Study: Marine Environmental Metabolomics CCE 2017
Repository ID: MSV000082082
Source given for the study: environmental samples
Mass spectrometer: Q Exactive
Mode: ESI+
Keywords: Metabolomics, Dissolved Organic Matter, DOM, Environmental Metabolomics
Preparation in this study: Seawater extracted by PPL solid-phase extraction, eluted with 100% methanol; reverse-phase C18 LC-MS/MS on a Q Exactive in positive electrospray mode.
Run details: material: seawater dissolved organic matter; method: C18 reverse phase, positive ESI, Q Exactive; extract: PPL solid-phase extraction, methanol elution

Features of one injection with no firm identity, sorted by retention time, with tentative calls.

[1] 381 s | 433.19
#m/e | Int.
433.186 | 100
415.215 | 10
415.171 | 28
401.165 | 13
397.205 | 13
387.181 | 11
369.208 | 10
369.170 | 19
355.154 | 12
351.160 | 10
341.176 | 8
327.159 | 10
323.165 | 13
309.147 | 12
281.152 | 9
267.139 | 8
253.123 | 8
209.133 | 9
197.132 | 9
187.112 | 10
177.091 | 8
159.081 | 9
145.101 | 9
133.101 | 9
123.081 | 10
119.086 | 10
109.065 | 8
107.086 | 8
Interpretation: Small ions: 133.101 C10H13+, 123.081 C8H11O+, 119.086 C9H11+, 109.065 C7H9O+, 107.086 C8H11+. No confident formula. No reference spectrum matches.

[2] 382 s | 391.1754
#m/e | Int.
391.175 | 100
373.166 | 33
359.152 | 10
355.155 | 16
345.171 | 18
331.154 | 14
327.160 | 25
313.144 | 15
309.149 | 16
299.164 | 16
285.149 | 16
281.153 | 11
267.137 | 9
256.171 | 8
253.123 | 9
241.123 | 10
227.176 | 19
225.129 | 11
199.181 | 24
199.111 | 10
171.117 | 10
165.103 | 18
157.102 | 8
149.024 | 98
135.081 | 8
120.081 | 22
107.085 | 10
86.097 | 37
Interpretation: Small ions: 171.117 C13H15+, 165.103 C9H13N2O+, 135.081 C9H11O+, 120.081 C8H10N+, 107.085 C8H11+, 86.097 C5H12N+. Commonly read as 120.081 (phenylalanine immonium), 86.097 (leucine or isoleucine immonium), though other structures fit. No confident formula. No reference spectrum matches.

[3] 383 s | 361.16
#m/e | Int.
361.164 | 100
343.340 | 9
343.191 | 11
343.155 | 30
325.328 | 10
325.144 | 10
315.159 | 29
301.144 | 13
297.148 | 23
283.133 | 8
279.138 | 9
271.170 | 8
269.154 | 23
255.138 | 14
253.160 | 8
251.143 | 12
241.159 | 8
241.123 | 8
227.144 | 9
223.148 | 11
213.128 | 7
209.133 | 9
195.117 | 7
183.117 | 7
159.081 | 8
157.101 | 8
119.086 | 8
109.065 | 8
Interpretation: Small ions: 119.086 C9H11+, 109.065 C7H9O+. No confident formula. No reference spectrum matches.

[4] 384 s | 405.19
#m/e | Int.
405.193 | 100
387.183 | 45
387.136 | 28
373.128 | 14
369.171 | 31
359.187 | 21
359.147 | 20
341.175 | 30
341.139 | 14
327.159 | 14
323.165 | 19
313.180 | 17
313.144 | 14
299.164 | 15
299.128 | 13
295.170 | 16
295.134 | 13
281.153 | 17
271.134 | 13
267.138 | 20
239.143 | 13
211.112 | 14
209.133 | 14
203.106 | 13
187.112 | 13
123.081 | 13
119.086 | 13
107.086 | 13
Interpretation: Small ions: 123.081 C8H11O+, 119.086 C9H11+, 107.086 C8H11+. No confident formula. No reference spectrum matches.

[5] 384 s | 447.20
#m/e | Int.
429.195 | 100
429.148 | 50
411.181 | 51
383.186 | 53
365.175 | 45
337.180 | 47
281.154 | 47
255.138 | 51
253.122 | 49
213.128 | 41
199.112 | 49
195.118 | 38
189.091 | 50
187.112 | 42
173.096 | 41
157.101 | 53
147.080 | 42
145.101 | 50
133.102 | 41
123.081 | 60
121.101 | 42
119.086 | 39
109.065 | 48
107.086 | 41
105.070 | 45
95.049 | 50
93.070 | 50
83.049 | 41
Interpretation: Small ions: 133.102 C10H13+, 123.081 C8H11O+, 121.101 C9H13+, 119.086 C9H11+, 109.065 C7H9O+, 107.086 C8H11+, 105.070 C8H9+, 95.049 C6H7O+, 93.070 C7H9+, 83.049 C5H7O+. No confident formula. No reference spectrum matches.

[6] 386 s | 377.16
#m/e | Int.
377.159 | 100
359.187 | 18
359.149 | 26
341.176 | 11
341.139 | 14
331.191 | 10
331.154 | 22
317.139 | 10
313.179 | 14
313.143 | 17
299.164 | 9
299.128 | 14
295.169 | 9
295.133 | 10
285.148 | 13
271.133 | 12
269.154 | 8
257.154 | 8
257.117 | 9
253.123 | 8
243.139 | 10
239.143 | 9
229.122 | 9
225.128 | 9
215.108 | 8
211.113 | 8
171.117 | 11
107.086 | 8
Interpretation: Small ions: 171.117 C13H15+, 107.086 C8H11+. No confident formula. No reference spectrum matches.

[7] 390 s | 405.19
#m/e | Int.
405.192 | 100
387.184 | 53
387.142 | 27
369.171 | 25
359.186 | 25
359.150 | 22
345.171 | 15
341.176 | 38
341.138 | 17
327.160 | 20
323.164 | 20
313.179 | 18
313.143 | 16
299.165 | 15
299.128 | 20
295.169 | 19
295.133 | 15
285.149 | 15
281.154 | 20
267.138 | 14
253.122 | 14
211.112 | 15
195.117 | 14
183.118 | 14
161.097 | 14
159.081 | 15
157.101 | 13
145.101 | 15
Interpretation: No confident formula. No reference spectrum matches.

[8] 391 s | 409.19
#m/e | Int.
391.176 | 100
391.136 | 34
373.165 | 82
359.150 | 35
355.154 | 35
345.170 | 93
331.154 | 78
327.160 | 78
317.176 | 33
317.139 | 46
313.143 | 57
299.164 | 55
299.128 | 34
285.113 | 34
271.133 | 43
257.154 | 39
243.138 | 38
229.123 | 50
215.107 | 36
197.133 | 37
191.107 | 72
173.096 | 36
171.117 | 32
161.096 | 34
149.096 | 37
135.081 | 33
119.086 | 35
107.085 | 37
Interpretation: Likely calcium adduct ion: CaC17H36NO5Cl+. Confidence 0.52.

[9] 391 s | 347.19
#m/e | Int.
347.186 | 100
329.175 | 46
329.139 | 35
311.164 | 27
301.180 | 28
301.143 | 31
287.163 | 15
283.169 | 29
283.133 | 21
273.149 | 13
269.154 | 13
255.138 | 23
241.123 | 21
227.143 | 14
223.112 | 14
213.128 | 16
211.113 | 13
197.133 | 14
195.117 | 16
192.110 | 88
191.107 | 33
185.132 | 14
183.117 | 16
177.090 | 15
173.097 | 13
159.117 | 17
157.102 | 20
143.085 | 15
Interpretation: Likely calcium adduct ion: CaC16H34NO2Cl+. Confidence 0.51.

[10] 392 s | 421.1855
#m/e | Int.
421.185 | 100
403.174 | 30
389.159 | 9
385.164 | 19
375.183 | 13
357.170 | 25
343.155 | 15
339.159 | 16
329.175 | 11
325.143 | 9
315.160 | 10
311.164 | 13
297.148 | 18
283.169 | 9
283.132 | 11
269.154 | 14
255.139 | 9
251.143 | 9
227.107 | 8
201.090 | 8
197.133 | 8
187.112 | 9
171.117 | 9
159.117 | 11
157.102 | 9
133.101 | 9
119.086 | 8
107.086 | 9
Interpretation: Small ions: 171.117 C13H15+, 159.117 C12H15+, 133.101 C10H13+, 119.086 C9H11+, 107.086 C8H11+. No confident formula. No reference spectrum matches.

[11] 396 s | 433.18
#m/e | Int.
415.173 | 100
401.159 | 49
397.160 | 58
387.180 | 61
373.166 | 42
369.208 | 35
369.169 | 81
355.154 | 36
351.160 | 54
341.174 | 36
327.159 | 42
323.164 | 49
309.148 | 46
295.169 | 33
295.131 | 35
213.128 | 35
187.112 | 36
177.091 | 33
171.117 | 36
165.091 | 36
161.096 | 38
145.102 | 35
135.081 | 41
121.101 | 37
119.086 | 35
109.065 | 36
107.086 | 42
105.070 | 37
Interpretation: Small ions: 171.117 C13H15+, 135.081 C9H11O+, 121.101 C9H13+, 119.086 C9H11+, 109.065 C7H9O+, 107.086 C8H11+, 105.070 C8H9+. No confident formula. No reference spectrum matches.

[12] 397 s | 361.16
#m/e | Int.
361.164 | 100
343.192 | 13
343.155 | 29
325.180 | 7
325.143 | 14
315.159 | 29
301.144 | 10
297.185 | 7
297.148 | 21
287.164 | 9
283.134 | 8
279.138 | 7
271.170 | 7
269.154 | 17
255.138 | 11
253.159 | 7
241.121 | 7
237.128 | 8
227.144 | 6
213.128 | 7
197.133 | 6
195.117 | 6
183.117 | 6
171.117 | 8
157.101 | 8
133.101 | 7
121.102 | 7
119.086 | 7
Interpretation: Small ions: 171.117 C13H15+, 133.101 C10H13+, 121.102 C9H13+, 119.086 C9H11+. No confident formula. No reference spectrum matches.

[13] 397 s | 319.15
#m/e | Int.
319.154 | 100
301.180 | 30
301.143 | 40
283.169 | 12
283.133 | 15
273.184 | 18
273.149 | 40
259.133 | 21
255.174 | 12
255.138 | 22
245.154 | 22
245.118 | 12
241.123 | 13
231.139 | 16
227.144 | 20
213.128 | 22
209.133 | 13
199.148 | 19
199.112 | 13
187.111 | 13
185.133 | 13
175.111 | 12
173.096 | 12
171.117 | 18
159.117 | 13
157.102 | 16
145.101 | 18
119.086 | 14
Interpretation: Small ions: 159.117 C12H15+, 119.086 C9H11+. No confident formula. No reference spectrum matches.

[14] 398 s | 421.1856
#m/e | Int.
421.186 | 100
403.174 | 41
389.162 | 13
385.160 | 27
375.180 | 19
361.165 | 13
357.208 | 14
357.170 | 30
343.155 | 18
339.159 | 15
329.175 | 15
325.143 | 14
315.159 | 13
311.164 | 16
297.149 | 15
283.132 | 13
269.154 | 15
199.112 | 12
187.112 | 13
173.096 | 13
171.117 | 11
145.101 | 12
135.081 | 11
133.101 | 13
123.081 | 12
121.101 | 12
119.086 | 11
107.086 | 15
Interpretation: Small ions: 171.117 C13H15+, 135.081 C9H11O+, 133.101 C10H13+, 123.081 C8H11O+, 121.101 C9H13+, 119.086 C9H11+, 107.086 C8H11+. No confident formula. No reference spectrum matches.

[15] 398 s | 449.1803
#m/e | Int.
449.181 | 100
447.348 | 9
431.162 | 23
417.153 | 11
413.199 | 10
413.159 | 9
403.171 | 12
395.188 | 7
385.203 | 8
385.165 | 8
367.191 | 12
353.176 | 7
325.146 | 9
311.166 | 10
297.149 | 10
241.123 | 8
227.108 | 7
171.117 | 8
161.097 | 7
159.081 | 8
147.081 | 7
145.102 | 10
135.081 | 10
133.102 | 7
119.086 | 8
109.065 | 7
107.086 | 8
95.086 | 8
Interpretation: Small ions: 171.117 C13H15+, 135.081 C9H11O+, 133.102 C10H13+, 119.086 C9H11+, 109.065 C7H9O+, 107.086 C8H11+, 95.086 C7H11+. No confident formula. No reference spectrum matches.

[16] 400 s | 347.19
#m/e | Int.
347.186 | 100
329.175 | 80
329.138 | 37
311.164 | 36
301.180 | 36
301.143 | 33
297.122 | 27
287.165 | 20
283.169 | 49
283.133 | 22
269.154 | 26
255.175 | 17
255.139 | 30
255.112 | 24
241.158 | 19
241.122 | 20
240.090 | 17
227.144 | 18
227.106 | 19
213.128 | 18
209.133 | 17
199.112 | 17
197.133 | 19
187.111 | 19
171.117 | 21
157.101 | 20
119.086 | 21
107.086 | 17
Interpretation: Small ions: 171.117 C13H15+, 119.086 C9H11+, 107.086 C8H11+. No confident formula. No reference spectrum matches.

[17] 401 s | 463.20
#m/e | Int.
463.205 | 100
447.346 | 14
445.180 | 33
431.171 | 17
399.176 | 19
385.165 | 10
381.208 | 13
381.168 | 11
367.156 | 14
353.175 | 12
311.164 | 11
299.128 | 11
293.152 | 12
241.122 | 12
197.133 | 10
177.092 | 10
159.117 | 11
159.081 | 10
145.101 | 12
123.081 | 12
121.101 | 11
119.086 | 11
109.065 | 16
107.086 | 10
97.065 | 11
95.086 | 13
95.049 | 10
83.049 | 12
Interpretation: Small ions: 159.117 C12H15+, 123.081 C8H11O+, 121.101 C9H13+, 119.086 C9H11+, 109.065 C7H9O+, 107.086 C8H11+, 97.065 C6H9O+, 95.086 C7H11+, 95.049 C6H7O+, 83.049 C5H7O+. No confident formula. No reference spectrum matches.

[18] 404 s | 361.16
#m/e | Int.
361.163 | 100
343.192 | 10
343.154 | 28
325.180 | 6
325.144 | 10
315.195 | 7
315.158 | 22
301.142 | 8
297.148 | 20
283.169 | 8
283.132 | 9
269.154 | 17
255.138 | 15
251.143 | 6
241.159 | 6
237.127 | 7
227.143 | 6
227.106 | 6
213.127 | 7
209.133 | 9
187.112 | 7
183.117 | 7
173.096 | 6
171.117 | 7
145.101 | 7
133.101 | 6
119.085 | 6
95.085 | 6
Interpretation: Small ions: 171.117 C13H15+, 133.101 C10H13+, 119.085 C9H11+, 95.085 C7H11+. No confident formula. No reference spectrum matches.

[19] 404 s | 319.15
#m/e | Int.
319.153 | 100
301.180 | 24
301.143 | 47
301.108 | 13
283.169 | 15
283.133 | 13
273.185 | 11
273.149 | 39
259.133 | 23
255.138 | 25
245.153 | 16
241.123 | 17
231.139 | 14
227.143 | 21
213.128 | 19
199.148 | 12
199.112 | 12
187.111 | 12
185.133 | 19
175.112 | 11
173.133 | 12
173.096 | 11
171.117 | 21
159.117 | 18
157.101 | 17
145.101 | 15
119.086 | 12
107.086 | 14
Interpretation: Small ions: 173.133 C13H17+, 159.117 C12H15+, 119.086 C9H11+, 107.086 C8H11+. No confident formula. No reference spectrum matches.
